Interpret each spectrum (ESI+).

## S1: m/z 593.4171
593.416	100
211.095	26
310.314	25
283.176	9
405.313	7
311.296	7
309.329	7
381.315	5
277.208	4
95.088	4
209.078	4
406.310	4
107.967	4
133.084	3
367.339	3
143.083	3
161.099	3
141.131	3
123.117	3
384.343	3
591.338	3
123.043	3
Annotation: Composition C36H58NaO5+; not identified further. A better scan would help confirm this. RT = 526 s

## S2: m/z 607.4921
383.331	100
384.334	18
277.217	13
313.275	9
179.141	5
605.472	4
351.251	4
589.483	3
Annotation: Tentative composition C37H67O6+. A better scan would help confirm this. Much of the strong signal is not assigned to this ion. RT = 542 s

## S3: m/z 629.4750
629.475	100	precursor
249.109	47	C12H18NaO4+
317.205	29
373.229	11
277.216	9	C18H29O2+
369.346	7
137.130	6
163.102	4
263.201	4	C17H27O2+
627.415	4
627.465	4
161.093	4	C9H14NaO+
177.102	4
249.175	4
626.475	4
Annotation: Tentative composition C37H66NaO6+. A better scan would help confirm this. RT = 542 s

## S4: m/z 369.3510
147.117	100	C11H15+
161.133	61	C12H17+
109.102	41	C8H13+
369.351	41	precursor
175.148	35	C13H19+
135.117	31	C10H15+
133.101	28	C10H13+
149.133	26	C11H17+
105.071	26
107.086	23	C8H11+
95.085	20	C7H11+
201.165	19	C15H21+
215.180	18	C16H23+
121.101	15	C9H13+
119.085	15	C9H11+
203.181	15
243.211	15	C18H27+
159.117	14	C12H15+
259.243	14	C19H31+
145.101	13	C11H13+
173.132	13	C13H17+
187.149	12	C14H19+
217.194	11	C16H25+
229.194	11
189.163	11	C14H21+
123.117	11	C9H15+
233.225	9	C17H29+
163.147	9	C12H19+
176.153	8
131.087	8
148.118	8
257.227	8	C19H29+
137.133	8	C10H17+
162.137	7
205.195	6	C15H25+
179.178	6
Annotation: Tentatively 5beta-cholestane-3alpha,7alpha-diol, CC(C)CCCC(C)C1CCC2C3C(O)CC4CC(O)CCC4(C)C3CCC12C or a related isomer (C27H48O2, [M+H-2H2O]+). Likely class: Steroids and steroid derivatives. RT = 550 s.
Candidates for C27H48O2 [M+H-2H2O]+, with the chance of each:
  0.13 5-beta-cholestan-3-beta,6-beta-diol, CC(C)CCCC(C)C1CCC2C3CC(O)C4CC(O)CCC4(C)C3CCC12C
  0.06 CC(C)CCCC(C)C1CCC2C3CCC4CC(O)CC(O)C4(C)C3CCC12C
  0.05 5beta-cholestane-3alpha,7alpha-diol, CC(C)CCCC(C)C1CCC2C3C(O)CC4CC(O)CCC4(C)C3CCC12C
  0.05 5alpha-Hydroxycholesterol, CC(C)CCCC(C)C1CCC2C3CCC4(O)CC(O)CCC4(C)C3CCC12C
  0.71 none of these

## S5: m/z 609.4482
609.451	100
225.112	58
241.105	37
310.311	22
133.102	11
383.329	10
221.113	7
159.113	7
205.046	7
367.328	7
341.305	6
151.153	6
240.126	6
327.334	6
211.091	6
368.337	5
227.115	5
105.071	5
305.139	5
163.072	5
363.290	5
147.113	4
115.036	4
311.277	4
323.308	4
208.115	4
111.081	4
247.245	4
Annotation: Small ions: 147.113 C6H15N2O2+, 133.102 C10H13+. Formula: undetermined. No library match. RT = 566 s

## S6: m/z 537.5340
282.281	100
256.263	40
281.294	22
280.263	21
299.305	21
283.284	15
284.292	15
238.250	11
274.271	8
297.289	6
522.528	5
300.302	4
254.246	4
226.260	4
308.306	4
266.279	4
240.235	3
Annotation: Composition C34H69N2O2+; not identified further. A better scan would help confirm this. RT = 576 s

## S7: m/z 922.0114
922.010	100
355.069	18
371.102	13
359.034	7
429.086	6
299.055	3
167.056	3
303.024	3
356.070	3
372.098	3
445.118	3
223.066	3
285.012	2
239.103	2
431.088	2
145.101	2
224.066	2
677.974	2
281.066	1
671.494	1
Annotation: Reads as siloxane background ion. RT = 577 s

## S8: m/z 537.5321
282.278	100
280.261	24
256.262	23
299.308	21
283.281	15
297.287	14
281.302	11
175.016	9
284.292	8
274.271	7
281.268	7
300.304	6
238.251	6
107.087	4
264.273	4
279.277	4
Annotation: Tentative composition C34H69N2O2+. A better scan would help confirm this. RT = 577 s

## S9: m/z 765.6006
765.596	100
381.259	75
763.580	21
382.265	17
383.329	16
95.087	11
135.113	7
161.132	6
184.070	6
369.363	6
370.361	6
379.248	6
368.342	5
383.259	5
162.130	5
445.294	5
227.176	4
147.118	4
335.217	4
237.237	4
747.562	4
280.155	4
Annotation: Small ions: 161.132 C12H17+, 135.113 C5H15N2O2+. Formula: undetermined. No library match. RT = 579 s

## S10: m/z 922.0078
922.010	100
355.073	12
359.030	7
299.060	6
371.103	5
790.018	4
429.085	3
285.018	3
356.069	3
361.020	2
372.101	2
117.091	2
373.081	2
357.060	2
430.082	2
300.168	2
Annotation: Reads as siloxane background ion. RT = 580 s

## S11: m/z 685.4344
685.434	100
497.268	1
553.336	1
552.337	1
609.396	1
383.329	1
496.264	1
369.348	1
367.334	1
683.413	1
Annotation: Tentative composition C42H63NaO4P+. Another ion of the same compound would help confirm this. RT = 585 s

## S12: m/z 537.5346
282.279	100	C18H36NO+
283.282	22
299.305	15	C18H39N2O+
281.295	15	C18H37N2+
Annotation: Tentatively N-[2-(hexadecanoylamino)ethyl]hexadecanamide, CCCCCCCCCCCCCCCC(=O)NCCNC(=O)CCCCCCCCCCCCCCC or a related isomer (C34H68N2O2, [M+H]+). Likely class: Fatty Acyls. RT = 586 s.
Candidates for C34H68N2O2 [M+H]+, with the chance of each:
  0.53 N-[2-(hexadecanoylamino)ethyl]hexadecanamide, CCCCCCCCCCCCCCCC(=O)NCCNC(=O)CCCCCCCCCCCCCCC
  0.47 none of these

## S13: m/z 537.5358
282.279	100	C18H36NO+
283.282	20
299.305	15	C18H39N2O+
281.294	14	C18H37N2+
Annotation: Tentatively N-[2-(hexadecanoylamino)ethyl]hexadecanamide, CCCCCCCCCCCCCCCC(=O)NCCNC(=O)CCCCCCCCCCCCCCC or a related isomer (C34H68N2O2, [M+H]+). Likely class: Fatty Acyls. RT = 587 s.
Candidates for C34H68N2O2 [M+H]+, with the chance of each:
  0.53 N-[2-(hexadecanoylamino)ethyl]hexadecanamide, CCCCCCCCCCCCCCCC(=O)NCCNC(=O)CCCCCCCCCCCCCCC
  0.47 none of these

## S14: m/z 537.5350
282.279	100	C18H36NO+
283.282	18
281.295	13	C18H37N2+
299.305	13	C18H39N2O+
Annotation: Tentatively N-[2-(hexadecanoylamino)ethyl]hexadecanamide, CCCCCCCCCCCCCCCC(=O)NCCNC(=O)CCCCCCCCCCCCCCC or a related isomer (C34H68N2O2, [M+H]+). Likely class: Fatty Acyls. RT = 590 s.
Candidates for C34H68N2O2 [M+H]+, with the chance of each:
  0.53 N-[2-(hexadecanoylamino)ethyl]hexadecanamide, CCCCCCCCCCCCCCCC(=O)NCCNC(=O)CCCCCCCCCCCCCCC
  0.47 none of these

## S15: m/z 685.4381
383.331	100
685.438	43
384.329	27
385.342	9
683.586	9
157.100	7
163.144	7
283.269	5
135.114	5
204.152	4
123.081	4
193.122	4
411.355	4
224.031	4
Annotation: Reads as siloxane background ion. A better scan would help confirm this. RT = 606 s

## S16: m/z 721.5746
721.574	100	precursor
353.230	92	C18H34NaO5+
719.556	29
351.214	25	C18H32NaO5+
354.236	19
335.221	6	C20H31O4+
383.335	6
369.348	5
147.117	4	C11H15+
719.493	4
352.210	3
607.396	3
161.133	3
495.271	3
Annotation: Tentative composition C45H78NaO5+. Another ion of the same compound would help confirm this. RT = 618 s

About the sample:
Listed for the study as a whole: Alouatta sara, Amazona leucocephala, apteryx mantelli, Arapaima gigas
Acquired on: maXis
Extract: methanol, 6x diluted
Method: Kinetex Polar C18, qTOF maXis, positive mode
Dataset: FB-IIN-GNPS Bile acids animal extracts 88 pos
Tags: bile acids, animal extract
